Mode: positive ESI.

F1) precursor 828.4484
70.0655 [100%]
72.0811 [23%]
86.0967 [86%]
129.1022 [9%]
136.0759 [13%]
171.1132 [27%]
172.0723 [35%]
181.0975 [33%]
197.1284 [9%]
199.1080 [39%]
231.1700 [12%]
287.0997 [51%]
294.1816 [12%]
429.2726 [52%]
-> Low-mass fragments fit 171.1132 C8H15N2O2+, 136.0759 C8H10NO+, 86.0967 C5H12N+, 72.0811 C4H10N+, 70.0655 C4H8N+. No formula scored well. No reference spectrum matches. RT 3.2 min.

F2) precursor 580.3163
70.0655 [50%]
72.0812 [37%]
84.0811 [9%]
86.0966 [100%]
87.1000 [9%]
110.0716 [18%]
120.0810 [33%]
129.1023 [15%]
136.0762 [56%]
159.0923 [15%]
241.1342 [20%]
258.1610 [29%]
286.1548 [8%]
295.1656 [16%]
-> Low-mass fragments fit 159.0923 C10H11N2+, 136.0762 C8H10NO+, 129.1023 C6H13N2O+, 120.0810 C8H10N+, 86.0966 C5H12N+, 84.0811 C5H10N+, 72.0812 C4H10N+, 70.0655 C4H8N+. Ranked ion formulas (unconfirmed): C36H42N3O4+ 0.09. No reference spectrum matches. RT 3.5 min.

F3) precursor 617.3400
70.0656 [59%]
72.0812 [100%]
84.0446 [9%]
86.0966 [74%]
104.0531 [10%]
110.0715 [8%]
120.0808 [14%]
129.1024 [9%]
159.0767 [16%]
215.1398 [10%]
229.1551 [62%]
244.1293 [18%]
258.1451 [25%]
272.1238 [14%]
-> Low-mass fragments fit 159.0767 C6H11N2O3+, 129.1024 C6H13N2O+, 120.0808 C8H10N+, 110.0715 C5H8N3+, 86.0966 C5H12N+, 84.0446 C4H6NO+, 72.0812 C4H10N+, 70.0656 C4H8N+. No formula scored well. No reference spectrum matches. RT 3.1 min.

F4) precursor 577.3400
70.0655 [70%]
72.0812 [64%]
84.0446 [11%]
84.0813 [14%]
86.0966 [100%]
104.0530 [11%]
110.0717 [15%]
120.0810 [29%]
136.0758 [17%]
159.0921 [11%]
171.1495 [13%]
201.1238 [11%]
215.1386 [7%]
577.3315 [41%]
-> Ion formula probably C25H49N6O7S+. This ion alone may not settle the call. (p = 0.69). RT 3.0 min.
Fragment ions: 215.1386 C10H19N2O3+ | 201.1238 C9H17N2O3+ | 171.1495 C9H19N2O+ | 159.0921 C10H11N2+ | 136.0758 C8H10NO+ | 120.0810 C8H10N+ | 110.0717 C5H8N3+ | 104.0530 C4H10NS+ | 86.0966 C5H12N+ | 84.0813 C5H10N+ | 84.0446 C4H6NO+ | 72.0812 C4H10N+ | 70.0655 C4H8N+

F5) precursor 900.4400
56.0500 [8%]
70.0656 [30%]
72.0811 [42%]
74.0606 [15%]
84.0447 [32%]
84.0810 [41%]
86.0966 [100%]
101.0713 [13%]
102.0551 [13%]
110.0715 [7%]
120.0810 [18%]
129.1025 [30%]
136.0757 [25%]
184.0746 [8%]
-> Ion formula probably C49H58N9O8+. (p = 0.52). RT 4.7 min.
Fragment ions: 136.0757 C8H10NO+ | 129.1025 C6H13N2O+ | 120.0810 C8H10N+ | 110.0715 C5H8N3+ | 102.0551 C4H8NO2+ | 101.0713 C4H9N2O+ | 86.0966 C5H12N+ | 84.0810 C5H10N+ | 84.0447 C4H6NO+ | 74.0606 C3H8NO+ | 72.0811 C4H10N+ | 70.0656 C4H8N+ | 56.0500 C3H6N+

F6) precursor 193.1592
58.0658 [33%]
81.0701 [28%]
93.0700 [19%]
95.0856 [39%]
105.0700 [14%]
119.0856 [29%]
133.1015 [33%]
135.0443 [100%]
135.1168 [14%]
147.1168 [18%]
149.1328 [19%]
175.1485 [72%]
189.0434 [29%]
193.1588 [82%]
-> Ion C13H21O+, likely [M+H]+ of C13H20O; structure open. (p = 0.80). RT 6.4 min.
Fragment ions: 193.1588 precursor | 175.1485 C13H19+ (loss of H2O) | 149.1328 C11H17+ (loss of C2H4O) | 147.1168 C11H15+ (loss of C2H6O) | 135.1168 C10H15+ (loss of C3H6O) | 133.1015 C10H13+ (loss of C3H8O) | 119.0856 C9H11+ (loss of C4H10O) | 105.0700 C8H9+ (loss of C5H12O) | 95.0856 C7H11+ (loss of C6H10O) | 93.0700 C7H9+ | 81.0701 C6H9+

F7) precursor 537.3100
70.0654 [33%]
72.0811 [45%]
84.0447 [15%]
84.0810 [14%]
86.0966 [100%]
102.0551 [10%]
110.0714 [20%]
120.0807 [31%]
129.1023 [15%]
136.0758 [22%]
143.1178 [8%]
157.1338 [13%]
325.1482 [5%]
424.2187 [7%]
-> Low-mass fragments fit 157.1338 C8H17N2O+, 136.0758 C8H10NO+, 120.0807 C8H10N+, 110.0714 C5H8N3+, 102.0551 C4H8NO2+, 86.0966 C5H12N+, 84.0810 C5H10N+, 84.0447 C4H6NO+, 72.0811 C4H10N+, 70.0654 C4H8N+. Ranked ion formulas (unconfirmed): C27H45N4O5S+ 0.15. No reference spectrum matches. RT 2.8 min.

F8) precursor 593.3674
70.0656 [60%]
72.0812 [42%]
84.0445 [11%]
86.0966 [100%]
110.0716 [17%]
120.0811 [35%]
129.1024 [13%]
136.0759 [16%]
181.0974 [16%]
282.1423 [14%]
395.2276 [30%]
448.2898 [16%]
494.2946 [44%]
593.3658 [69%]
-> Low-mass fragments fit 136.0759 C8H10NO+, 129.1024 C6H13N2O+, 120.0811 C8H10N+, 86.0966 C5H12N+, 84.0445 C4H6NO+, 72.0812 C4H10N+, 70.0656 C4H8N+. No formula scored well. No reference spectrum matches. RT 3.3 min.

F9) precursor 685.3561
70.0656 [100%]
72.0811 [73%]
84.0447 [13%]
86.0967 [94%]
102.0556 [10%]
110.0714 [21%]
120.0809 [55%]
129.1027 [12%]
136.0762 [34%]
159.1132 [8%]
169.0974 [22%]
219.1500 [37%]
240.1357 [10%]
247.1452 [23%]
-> Low-mass fragments fit 169.0974 C8H13N2O2+, 159.1132 C7H15N2O2+, 136.0762 C8H10NO+, 129.1027 C6H13N2O+, 120.0809 C8H10N+, 110.0714 C5H8N3+, 102.0556 C4H8NO2+, 86.0967 C5H12N+, 84.0447 C4H6NO+, 72.0811 C4H10N+, 70.0656 C4H8N+. No formula scored well. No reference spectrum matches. RT 2.9 min.

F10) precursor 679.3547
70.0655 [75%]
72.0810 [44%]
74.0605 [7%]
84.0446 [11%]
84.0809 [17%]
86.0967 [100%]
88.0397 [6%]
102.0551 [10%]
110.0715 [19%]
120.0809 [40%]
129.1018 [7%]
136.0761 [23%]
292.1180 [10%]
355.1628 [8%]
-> Low-mass fragments fit 136.0761 C8H10NO+, 120.0809 C8H10N+, 110.0715 C5H8N3+, 102.0551 C4H8NO2+, 88.0397 C3H6NO2+, 86.0967 C5H12N+, 84.0809 C5H10N+, 84.0446 C4H6NO+, 74.0605 C3H8NO+, 72.0810 C4H10N+, 70.0655 C4H8N+. No formula scored well. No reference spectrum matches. RT 3.6 min.

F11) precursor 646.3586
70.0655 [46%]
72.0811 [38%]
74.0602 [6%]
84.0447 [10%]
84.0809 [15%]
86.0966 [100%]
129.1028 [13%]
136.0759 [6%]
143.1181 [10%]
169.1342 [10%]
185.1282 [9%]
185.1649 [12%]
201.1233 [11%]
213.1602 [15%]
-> Low-mass fragments fit 169.1342 C9H17N2O+, 143.1181 C7H15N2O+, 136.0759 C8H10NO+, 129.1028 C6H13N2O+, 86.0966 C5H12N+, 84.0809 C5H10N+, 84.0447 C4H6NO+, 74.0602 C3H8NO+, 72.0811 C4H10N+, 70.0655 C4H8N+. No formula scored well. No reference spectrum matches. RT 2.9 min.

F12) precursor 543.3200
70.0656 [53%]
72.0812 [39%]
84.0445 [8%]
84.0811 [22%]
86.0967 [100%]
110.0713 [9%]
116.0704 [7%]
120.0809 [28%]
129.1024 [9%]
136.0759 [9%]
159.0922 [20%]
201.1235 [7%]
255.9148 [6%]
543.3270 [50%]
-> Ranked ion formulas (unconfirmed): C27H48N2O7P+ 0.57. The first would be C27H47N2O7P as [M+H]+. If C27H48N2O7P+: peaks explained: 201.1235 C9H17N2O3+, 159.0922 C10H11N2+, 136.0759 C8H10NO+, 129.1024 C6H13N2O+, 120.0809 C8H10N+, 116.0704 C5H10NO2+, 86.0967 C5H12N+, 84.0811 C5H10N+, 84.0445 C4H6NO+, 72.0812 C4H10N+, 70.0656 C4H8N+. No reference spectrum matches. RT 3.9 min.

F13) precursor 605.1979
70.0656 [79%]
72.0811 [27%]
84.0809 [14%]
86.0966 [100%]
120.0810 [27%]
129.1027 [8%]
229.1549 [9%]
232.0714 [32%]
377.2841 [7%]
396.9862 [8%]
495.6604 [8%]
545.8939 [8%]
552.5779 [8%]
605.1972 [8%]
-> Low-mass fragments fit 129.1027 C6H13N2O+, 120.0810 C8H10N+, 86.0966 C5H12N+, 84.0809 C5H10N+, 72.0811 C4H10N+, 70.0656 C4H8N+. No formula scored well. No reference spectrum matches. RT 4.3 min.

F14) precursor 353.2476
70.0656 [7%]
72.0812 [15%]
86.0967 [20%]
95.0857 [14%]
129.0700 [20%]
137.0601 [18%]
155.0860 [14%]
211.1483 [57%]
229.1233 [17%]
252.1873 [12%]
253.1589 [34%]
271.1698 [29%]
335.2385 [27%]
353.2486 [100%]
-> Losses from the precursor: H2O to 335.2385. Low-mass fragments fit 155.0860 C12H11+, 129.0700 C10H9+, 95.0857 C7H11+, 86.0967 C5H12N+, 72.0812 C4H10N+, 70.0656 C4H8N+. No formula scored well. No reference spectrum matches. RT 3.5 min.

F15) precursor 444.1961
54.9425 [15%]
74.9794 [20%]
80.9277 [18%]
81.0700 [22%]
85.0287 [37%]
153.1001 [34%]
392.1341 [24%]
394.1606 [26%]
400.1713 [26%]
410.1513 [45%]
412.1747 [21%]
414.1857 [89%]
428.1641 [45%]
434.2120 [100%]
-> Losses from the precursor: CH2O to 414.1857. Low-mass fragments fit 85.0287 C4H5O2+, 81.0700 C6H9+. No formula scored well. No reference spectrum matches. RT 5.3 min.

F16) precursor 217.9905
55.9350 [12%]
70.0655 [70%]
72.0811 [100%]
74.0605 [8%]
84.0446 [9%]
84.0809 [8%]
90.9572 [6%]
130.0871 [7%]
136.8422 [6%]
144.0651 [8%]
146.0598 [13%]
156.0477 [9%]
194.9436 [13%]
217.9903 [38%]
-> No formula scored well. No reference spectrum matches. RT 2.2 min.

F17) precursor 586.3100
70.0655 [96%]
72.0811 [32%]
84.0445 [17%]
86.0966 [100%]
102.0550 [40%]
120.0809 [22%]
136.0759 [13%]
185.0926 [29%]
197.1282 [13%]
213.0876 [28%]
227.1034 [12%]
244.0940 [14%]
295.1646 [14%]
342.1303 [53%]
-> Tentatively CCC(C)C(NC(=O)C(CC(=O)O)NC(=O)C(NC(=O)C1CCCN1C(=O)C(N)CCC(=O)O)C(C)CC)C(=O)O or a related isomer (C26H43N5O10, [M+H]+). Class: Polypeptides. (p = 0.52). RT 3.0 min.
Fragment ions: 342.1303 C14H20N3O7+ | 244.0940 C9H14N3O5+ | 227.1034 C10H15N2O4+ | 213.0876 C9H13N2O4+ | 197.1282 C10H17N2O2+ | 185.0926 C8H13N2O3+ | 136.0759 C8H10NO+ | 120.0809 C8H10N+ | 102.0550 C4H8NO2+ | 86.0966 C5H12N+ | 84.0445 C4H6NO+ | 72.0811 C4H10N+ | 70.0655 C4H8N+

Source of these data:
Species: Mus musculus
Instrument: Q Exactive
Sample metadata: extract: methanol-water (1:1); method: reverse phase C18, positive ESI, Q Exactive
Title: ABX 3D Mouse Plates 1-16
